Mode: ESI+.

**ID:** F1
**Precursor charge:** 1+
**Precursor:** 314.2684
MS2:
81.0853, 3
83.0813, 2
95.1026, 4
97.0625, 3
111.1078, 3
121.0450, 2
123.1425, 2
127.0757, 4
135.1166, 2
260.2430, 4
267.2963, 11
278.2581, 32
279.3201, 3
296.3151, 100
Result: Ion formula probably C18H36NO3+. Some main peaks are unassigned, so the spectrum may be mixed. Retention time: 24.3 min.

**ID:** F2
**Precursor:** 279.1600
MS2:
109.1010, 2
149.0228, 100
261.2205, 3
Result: [M+H]+ of C16H22O4; a weak lead is Dibutyl phthalate, CCCCOC(=O)c1ccccc1C(=O)OCCCC or something close to it. Likely class: Benzene and substituted derivatives. (p = 0.52). Retention time: 21.9 min.
Assigned peaks: 149.0228 C8H5O3+
Possible structures for C16H22O4 [M+H]+ (probability): 52% Dibutyl phthalate, CCCCOC(=O)c1ccccc1C(=O)OCCCC; 7% Diisobutyl phthalate, CC(C)COC(=O)c1ccccc1C(=O)OCC(C)C; 5% MEHP, CCCCC(CC)COC(=O)c1ccccc1C(=O)O; 36% other

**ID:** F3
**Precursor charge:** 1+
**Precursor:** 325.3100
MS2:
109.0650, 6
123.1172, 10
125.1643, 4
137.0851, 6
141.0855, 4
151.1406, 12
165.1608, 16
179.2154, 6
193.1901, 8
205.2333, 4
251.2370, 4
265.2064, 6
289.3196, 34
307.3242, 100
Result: Composition C21H41O2+; not identified further. This scan alone may not settle the call. Some main peaks are unassigned, so the spectrum may be mixed. Retention time: 23.4 min.

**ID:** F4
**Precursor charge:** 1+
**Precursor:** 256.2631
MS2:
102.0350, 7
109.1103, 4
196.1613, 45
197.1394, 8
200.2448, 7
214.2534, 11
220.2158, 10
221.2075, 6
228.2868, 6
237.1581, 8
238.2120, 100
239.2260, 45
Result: Ion formula probably C16H34NO+. This scan alone may not settle the call. Retention time: 24.0 min.

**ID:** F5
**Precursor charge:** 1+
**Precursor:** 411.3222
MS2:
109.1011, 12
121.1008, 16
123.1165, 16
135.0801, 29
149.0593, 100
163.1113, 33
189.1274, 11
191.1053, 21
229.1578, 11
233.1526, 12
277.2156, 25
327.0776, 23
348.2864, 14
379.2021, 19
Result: By mass alone: 123.1165 C9H15+, 121.1008 C9H13+, 109.1011 C8H13+. Candidate ion formulas, none certain: C26H44NaO2+ (score 0.18, explains 77%). Retention time: 19.6 min.

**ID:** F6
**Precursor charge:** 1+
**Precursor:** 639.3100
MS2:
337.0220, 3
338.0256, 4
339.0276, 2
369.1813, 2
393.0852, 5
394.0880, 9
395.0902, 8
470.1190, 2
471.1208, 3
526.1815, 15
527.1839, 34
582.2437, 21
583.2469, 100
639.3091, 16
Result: Losses from the precursor: C4H8 to 583.2469. Retention time: 26.0 min.

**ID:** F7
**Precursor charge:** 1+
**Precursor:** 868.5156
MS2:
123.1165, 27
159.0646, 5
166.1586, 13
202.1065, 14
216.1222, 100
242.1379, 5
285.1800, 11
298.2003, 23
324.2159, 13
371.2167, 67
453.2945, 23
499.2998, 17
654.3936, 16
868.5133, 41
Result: By mass alone: 166.1586 C11H20N+, 123.1165 C9H15+. Retention time: 22.1 min.

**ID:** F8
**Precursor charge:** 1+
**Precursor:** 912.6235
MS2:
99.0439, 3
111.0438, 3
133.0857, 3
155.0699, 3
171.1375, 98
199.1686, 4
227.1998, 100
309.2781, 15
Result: Ion formula probably C46H90NO16+. (p = 0.57). Retention time: 25.3 min.
Assigned peaks: 309.2781 C20H37O2+; 227.1998 C14H27O2+; 171.1375 C10H19O2+

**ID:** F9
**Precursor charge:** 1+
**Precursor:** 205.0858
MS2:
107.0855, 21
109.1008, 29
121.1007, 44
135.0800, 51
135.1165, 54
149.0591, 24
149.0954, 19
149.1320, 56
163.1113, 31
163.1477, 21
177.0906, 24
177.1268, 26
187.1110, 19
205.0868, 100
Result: Composition C12H13O3+; not identified further. Retention time: 25.5 min.

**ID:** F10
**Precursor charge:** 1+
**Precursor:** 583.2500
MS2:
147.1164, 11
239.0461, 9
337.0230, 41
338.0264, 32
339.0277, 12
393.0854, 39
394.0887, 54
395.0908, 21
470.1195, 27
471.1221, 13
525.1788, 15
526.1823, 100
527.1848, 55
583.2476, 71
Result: Losses from the precursor: C4H8 to 527.1848. By mass alone: 147.1164 C11H15+. Retention time: 25.1 min.

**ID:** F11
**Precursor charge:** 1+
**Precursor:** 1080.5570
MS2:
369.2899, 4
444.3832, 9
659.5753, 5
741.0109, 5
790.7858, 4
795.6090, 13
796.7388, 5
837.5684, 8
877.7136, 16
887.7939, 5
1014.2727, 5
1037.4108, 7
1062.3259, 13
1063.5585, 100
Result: Ion formula probably C51H86NO23+. (p = 0.70). Retention time: 25.2 min.
Assigned peaks: 1063.5585 C51H85NO22+•; 837.5684 C47H81O12+; 659.5753 C46H75O2+; 444.3832 C29H50NO2+

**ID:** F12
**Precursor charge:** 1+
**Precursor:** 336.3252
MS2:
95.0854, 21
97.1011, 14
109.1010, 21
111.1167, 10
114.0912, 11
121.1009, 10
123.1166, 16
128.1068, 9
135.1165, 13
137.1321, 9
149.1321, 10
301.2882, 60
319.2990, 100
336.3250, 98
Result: Composition C22H42NO+; not identified further. (p = 0.99). Retention time: 21.4 min.
Assigned peaks: 336.3250 C22H42NO+ precursor; 319.2990 C22H39O+ (NH3 lost); 301.2882 C22H37+ (H2O + NH3 lost); 149.1321 C11H17+; 137.1321 C10H17+; 135.1165 C10H15+; 128.1068 C7H14NO+; 123.1166 C9H15+; 121.1009 C9H13+; 114.0912 C6H12NO+; 111.1167 C8H15+; 109.1010 C8H13+; 97.1011 C7H13+; 95.0854 C7H11+

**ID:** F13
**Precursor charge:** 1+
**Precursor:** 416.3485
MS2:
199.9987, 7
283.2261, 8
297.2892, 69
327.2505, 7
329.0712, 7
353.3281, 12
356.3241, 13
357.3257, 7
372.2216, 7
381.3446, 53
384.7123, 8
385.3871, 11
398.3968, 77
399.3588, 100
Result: Ion formula probably C25H47NNaO2+. Another ion of the same compound would help confirm this. Some main peaks are unassigned, so the spectrum may be mixed. Retention time: 25.5 min.

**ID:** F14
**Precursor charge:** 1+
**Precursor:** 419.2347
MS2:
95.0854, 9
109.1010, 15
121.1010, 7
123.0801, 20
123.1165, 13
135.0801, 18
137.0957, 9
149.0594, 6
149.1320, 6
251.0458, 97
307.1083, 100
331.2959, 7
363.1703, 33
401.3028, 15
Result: C24H36O4P+; most likely C24H35O4P as [M+H]+. No structure assigned. (p = 0.88). Retention time: 19.4 min.
Assigned peaks: 363.1703 C20H28O4P+ (C4H8 lost); 307.1083 C16H20O4P+; 251.0458 C12H12O4P+; 149.1320 C11H17+; 137.0957 C9H13O+; 135.0801 C9H11O+; 123.1165 C9H15+; 123.0801 C8H11O+; 121.1010 C9H13+; 109.1010 C8H13+; 95.0854 C7H11+

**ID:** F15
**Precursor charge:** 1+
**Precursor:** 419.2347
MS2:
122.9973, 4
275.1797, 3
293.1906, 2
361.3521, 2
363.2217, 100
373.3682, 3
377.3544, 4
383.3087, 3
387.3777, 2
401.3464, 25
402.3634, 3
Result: Ion formula probably C24H36O4P+. This scan alone may not settle the call. Some main peaks are unassigned, so the spectrum may be mixed. Retention time: 20.5 min.

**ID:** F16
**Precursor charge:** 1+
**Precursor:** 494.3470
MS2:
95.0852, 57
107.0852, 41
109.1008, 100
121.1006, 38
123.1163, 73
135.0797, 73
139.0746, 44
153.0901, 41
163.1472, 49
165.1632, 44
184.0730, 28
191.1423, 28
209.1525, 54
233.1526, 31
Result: C28H48NO6+; most likely C28H44O6 as [M+NH4]+. No structure assigned. (p = 0.77). Retention time: 22.7 min.
Assigned peaks: 233.1526 C15H21O2+; 209.1525 C13H21O2+; 191.1423 C13H19O+; 184.0730 C9H12O4+•; 165.1632 C12H21+; 163.1472 C12H19+; 153.0901 C9H13O2+; 139.0746 C8H11O2+; 135.0797 C9H11O+; 123.1163 C9H15+; 121.1006 C9H13+; 109.1008 C8H13+; 107.0852 C8H11+; 95.0852 C7H11+

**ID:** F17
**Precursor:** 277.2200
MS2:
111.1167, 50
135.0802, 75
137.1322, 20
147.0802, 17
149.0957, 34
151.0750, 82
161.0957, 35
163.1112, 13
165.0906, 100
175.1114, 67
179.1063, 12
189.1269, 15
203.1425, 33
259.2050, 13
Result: Not annotated. Retention time: 23.2 min.

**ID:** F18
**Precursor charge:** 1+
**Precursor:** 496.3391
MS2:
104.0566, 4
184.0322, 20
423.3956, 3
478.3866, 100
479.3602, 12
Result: Ion formula probably C24H51NO7P+. This scan alone may not settle the call. Some main peaks are unassigned, so the spectrum may be mixed. Retention time: 22.0 min.

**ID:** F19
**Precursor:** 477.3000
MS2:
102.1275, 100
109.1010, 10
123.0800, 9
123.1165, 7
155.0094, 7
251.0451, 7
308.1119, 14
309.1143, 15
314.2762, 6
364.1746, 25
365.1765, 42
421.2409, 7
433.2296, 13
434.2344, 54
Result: By mass alone: 123.1165 C9H15+, 109.1010 C8H13+, 102.1275 C6H16N+. Retention time: 21.2 min.

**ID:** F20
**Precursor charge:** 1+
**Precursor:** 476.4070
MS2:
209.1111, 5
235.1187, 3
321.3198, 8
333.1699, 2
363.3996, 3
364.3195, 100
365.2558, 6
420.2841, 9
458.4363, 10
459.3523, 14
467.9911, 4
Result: Candidate ion formulas, none certain: C30H54NO3+ (score 0.14, explains 33%). Retention time: 23.2 min.

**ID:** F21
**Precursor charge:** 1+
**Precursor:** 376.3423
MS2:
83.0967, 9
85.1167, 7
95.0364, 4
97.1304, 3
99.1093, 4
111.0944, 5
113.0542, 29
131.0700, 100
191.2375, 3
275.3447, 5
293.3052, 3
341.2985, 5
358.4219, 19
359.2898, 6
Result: Candidate ion formulas, none certain: C21H46NO4+ (score 0.10, explains 30%). Retention time: 25.5 min.

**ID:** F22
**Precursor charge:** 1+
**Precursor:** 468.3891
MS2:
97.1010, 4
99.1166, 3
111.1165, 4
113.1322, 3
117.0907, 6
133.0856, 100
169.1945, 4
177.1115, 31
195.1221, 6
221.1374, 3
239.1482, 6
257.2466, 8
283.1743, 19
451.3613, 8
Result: [M+NH4]+ of C24H50O7; a weak lead is Hexaethylene glycol monododecyl ether, CCCCCCCCCCCCOCCOCCOCCOCCOCCOCCO or something close to it. (p = 0.52). Retention time: 20.2 min.
Assigned peaks: 451.3613 C24H51O7+ (NH3 lost); 283.1743 C12H27O7+; 257.2466 C16H33O2+; 239.1482 C10H23O6+; 195.1221 C8H19O5+; 117.0907 C6H13O2+; 97.1010 C7H13+
Possible structures for C24H50O7 [M+NH4]+ (probability): 34% Hexaethylene glycol monododecyl ether, CCCCCCCCCCCCOCCOCCOCCOCCOCCOCCO; 66% other

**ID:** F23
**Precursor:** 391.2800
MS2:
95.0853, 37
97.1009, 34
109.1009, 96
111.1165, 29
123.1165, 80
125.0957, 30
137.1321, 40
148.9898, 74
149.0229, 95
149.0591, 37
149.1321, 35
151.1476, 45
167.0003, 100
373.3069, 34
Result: By mass alone: 151.1476 C11H19+, 149.1321 C11H17+, 137.1321 C10H17+, 123.1165 C9H15+, 111.1165 C8H15+, 109.1009 C8H13+, 97.1009 C7H13+, 95.0853 C7H11+. Retention time: 22.6 min.

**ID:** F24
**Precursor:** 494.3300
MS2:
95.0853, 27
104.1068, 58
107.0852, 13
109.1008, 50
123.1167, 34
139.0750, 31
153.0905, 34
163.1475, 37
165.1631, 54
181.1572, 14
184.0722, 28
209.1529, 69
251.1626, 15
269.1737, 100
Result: By mass alone: 165.1631 C12H21+, 163.1475 C12H19+, 123.1167 C9H15+, 109.1008 C8H13+, 107.0852 C8H11+, 104.1068 C5H14NO+, 95.0853 C7H11+. Commonly read as 104.1068 (choline), though other structures fit. Candidate ion formulas, none certain: C28H48NO4S+ (score 0.44, explains 97%); C24H48NO9+ (score 0.19, explains 97%). Retention time: 21.3 min.

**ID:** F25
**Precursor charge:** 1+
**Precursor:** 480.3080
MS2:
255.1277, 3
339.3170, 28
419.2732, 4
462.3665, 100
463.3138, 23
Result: Composition C23H47NO7P+; not identified further. This scan alone may not settle the call. Some main peaks are unassigned, so the spectrum may be mixed. Retention time: 22.4 min.

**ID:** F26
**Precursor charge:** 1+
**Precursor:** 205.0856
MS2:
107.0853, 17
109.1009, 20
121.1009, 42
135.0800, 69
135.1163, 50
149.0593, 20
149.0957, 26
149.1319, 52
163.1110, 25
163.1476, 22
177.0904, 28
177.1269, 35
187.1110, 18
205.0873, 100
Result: Composition C12H13O3+; not identified further. Retention time: 22.8 min.

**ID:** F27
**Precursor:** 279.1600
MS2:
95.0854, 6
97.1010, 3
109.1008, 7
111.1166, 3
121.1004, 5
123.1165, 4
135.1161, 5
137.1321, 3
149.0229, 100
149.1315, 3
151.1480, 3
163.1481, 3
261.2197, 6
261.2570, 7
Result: C16H23O4+; most likely C16H22O4 as [M+H]+. No structure assigned. (p = 0.91). Retention time: 25.2 min.
Assigned peaks: 149.0229 C8H5O3+; 135.1161 C10H15+; 121.1004 C9H13+; 109.1008 C8H13+; 95.0854 C7H11+
Possible structures for C16H22O4 [M+H]+ (probability): 30% Dibutyl phthalate, CCCCOC(=O)c1ccccc1C(=O)OCCCC; 4% Diisobutyl phthalate, CC(C)COC(=O)c1ccccc1C(=O)OCC(C)C; 66% other

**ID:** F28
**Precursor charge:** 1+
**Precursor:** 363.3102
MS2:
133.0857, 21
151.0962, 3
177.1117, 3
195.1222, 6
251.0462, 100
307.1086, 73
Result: Ion formula probably C20H43O5+. Some main peaks are unassigned, so the spectrum may be mixed. Retention time: 21.0 min.

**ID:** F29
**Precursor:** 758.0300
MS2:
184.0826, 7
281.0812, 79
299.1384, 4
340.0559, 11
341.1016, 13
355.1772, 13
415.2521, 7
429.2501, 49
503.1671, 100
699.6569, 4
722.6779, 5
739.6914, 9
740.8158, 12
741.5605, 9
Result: Reads as siloxane background ion. This scan alone may not settle the call. (p = 0.93). Retention time: 19.6 min.

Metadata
Species: Homo sapiens
Acquired on: LTQ Orbitrap Velos
Material: primary lung fibroblasts
Treatment: icMERS-CoV infection
Time: 24 h
Method: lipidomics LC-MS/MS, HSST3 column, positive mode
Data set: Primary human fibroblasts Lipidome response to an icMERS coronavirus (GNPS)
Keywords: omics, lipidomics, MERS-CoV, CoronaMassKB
